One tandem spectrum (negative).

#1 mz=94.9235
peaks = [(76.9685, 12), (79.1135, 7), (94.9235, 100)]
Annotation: Likely inorganic or metal-containing ion. A better scan would help confirm this. Confidence 0.78. Observed at 848 s. Collision energy 30.

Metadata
MS platform: Thermo Q Exactive Plus Orbitrap
This injection: method: HILIC, negative mode; run type: pooled QC; material: Jejunum
Data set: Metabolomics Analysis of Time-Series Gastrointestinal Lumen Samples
